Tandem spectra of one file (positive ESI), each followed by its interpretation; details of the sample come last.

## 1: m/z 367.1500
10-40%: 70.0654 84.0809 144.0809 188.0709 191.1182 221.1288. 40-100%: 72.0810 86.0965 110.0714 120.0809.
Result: Likely formula C17H22N2O7 ([M+H]+, ion C17H23N2O7+). A better scan would help confirm this. RT = 1.0 min.
Possible structures for C17H22N2O7 [M+H]+ (probability): 1-beta-D-Glucopyranosyl-L-tryptophan, NC(Cc1cn(C2OC(CO)C(O)C(O)C2O)c2ccccc12)C(=O)O (7%); Tryptophan 2-C-mannoside, NC(Cc1c(C2OC(CO)C(O)C(O)C2O)[nH]c2ccccc12)C(=O)O (5%); none of these (88%)

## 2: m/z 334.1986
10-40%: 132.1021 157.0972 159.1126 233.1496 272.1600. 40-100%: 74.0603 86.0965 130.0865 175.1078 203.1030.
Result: Fragment formulas: 175.1078 C7H15N2O3+, 130.0865 C6H12NO2+. Tentatively Thr-Thr-Leu, CC(C)CC(NC(=O)C(NC(=O)C(N)C(C)O)C(C)O)C(=O)O or a related isomer (C14H27N3O6, [M+H]+). RT = 1.1 min.
Possible structures for C14H27N3O6 [M+H]+ (probability): Thr-Thr-Leu, CC(C)CC(NC(=O)C(NC(=O)C(N)C(C)O)C(C)O)C(=O)O (15%); Thr-Thr-Ile, CCC(C)C(NC(=O)C(NC(=O)C(N)C(C)O)C(C)O)C(=O)O (11%); none of these (74%)

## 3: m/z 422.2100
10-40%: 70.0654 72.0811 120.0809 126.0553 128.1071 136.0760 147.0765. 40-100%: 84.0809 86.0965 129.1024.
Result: Candidate ion formulas, none certain: C21H32N3O4S+, score 0.17. Low-mass fragments fit 120.0809 C8H10N+, 86.0965 C5H12N+, 84.0809 C5H10N+, 72.0811 C4H10N+, 70.0654 C4H8N+. Often a marker: 120.0809 (phenylalanine immonium), 86.0965 (leucine or isoleucine immonium), 84.0809 (lysine or pipecolate immonium); isomers are possible. RT = 0.9 min

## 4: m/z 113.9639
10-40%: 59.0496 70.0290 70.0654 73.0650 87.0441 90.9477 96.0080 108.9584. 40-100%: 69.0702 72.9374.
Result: Reads as iron adduct ion (FeC2H4NO+). A better scan would help confirm this. RT = 0.9 min

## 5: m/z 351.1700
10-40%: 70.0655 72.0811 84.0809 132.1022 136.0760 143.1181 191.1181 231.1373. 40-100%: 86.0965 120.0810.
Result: Candidate ion formulas, none certain: C21H23N2O3+, score 0.49. Low-mass fragments fit 120.0810 C8H10N+, 86.0965 C5H12N+, 84.0809 C5H10N+, 72.0811 C4H10N+, 70.0655 C4H8N+. Often a marker: 120.0810 (phenylalanine immonium), 86.0965 (leucine or isoleucine immonium), 84.0809 (lysine or pipecolate immonium); isomers are possible. RT = 0.9 min

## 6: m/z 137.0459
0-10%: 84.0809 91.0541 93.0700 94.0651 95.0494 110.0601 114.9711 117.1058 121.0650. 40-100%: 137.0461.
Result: Ion formula probably C5H5N4O+. A better scan would help confirm this. RT = 1.1 min

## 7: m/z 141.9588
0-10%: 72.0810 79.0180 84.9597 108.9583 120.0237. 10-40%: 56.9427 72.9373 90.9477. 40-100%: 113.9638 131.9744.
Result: Likely inorganic or metal-containing ion. RT = 1.1 min

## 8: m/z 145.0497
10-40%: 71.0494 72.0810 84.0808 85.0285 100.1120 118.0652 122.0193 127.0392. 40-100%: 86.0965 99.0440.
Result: Precursor loses H2O to 127.0392, CH2O2 to 99.0440, C2H4O2 to 85.0285, C2H2O3 to 71.0494. Low-mass fragments fit 85.0285 C4H5O2+. RT = 1.0 min

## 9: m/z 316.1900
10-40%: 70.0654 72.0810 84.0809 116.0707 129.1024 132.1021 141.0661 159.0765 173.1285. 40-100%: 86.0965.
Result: Low-mass fragments fit 116.0707 C5H10NO2+, 86.0965 C5H12N+, 84.0809 C5H10N+, 72.0810 C4H10N+, 70.0654 C4H8N+. Often a marker: 86.0965 (leucine or isoleucine immonium), 84.0809 (lysine or pipecolate immonium), 70.0654 (proline immonium); isomers are possible. RT = 1.0 min

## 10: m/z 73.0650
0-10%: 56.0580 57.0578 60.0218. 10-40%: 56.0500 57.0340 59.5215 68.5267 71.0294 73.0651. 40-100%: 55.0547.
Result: Fragments: 57.0340 C3H5O+, 55.0547 C4H7+. Likely formula C4H8O ([M+H]+, ion C4H9O+). RT = 0.9 min.
Possible structures for C4H8O [M+H]+ (probability): 2-methylpropanal, CC(C)C=O (39%); Butanone, CCC(C)=O (11%); none of these (50%)

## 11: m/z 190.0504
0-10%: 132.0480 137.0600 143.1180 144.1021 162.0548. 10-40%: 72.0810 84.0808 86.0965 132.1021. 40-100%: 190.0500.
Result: Ion formula probably C10H8NO3+. This spectrum alone may not be enough to confirm it. RT = 0.9 min

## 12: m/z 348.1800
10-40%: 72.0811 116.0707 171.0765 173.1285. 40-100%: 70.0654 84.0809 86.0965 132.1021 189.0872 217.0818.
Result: Low-mass fragments fit 116.0707 C5H10NO2+, 86.0965 C5H12N+, 84.0809 C5H10N+, 72.0811 C4H10N+, 70.0654 C4H8N+. Often a marker: 86.0965 (leucine or isoleucine immonium), 84.0809 (lysine or pipecolate immonium), 70.0654 (proline immonium); isomers are possible. RT = 1.1 min

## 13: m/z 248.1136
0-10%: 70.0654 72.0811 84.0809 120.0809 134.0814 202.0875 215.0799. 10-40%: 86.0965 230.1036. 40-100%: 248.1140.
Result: Fragments: 230.1036 C11H12N5O+, 120.0809 C8H10N+. Likely formula C11H13N5O2 ([M+H]+, ion C11H14N5O2+). RT = 1.0 min

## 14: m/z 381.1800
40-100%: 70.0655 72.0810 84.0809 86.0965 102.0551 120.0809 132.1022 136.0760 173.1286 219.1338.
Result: Candidate ion formulas, none certain: C14H29N4O6S+, score 0.17. Low-mass fragments fit 120.0809 C8H10N+, 102.0551 C4H8NO2+, 86.0965 C5H12N+, 84.0809 C5H10N+, 72.0810 C4H10N+, 70.0655 C4H8N+. Often a marker: 120.0809 (phenylalanine immonium), 86.0965 (leucine or isoleucine immonium), 84.0809 (lysine or pipecolate immonium); isomers are possible. RT = 0.9 min

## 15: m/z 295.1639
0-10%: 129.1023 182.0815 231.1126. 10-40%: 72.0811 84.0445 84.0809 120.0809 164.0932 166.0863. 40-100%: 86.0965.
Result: Assigned ions: 166.0863 C9H12NO2+, 164.0932 C6H14NO4+, 120.0809 C8H10N+, 86.0965 C5H12N+, 84.0809 C5H10N+, 72.0811 C4H10N+. [M+H]+ of C15H22N2O4; probably H-Leu-Tyr-OH, CC(C)CC(N)C(=O)NC(Cc1ccc(O)cc1)C(=O)O or a near isomer. Class: Carboxylic acids and derivatives. RT = 1.1 min.
Possible structures for C15H22N2O4 [M+H]+ (probability): Ile-Tyr, CCC(C)C(N)C(=O)NC(Cc1ccc(O)cc1)C(=O)O (27%); H-Leu-Tyr-OH, CC(C)CC(N)C(=O)NC(Cc1ccc(O)cc1)C(=O)O (11%); none of these (62%)

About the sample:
Source: Mus musculus
MS platform: Q Exactive
Study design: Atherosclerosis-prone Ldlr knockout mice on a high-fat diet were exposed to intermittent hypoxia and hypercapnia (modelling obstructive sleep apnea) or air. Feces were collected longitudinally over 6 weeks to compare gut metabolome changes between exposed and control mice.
Health: obstructive sleep apnea model
Material: feces
Medium: high-fat diet
Time: age 10 weeks
Treatment: intermittent hypoxia and hypercapnia
Method: RPLC positive mode Q Exactive
Genotype: Ldlr knockout
Dataset: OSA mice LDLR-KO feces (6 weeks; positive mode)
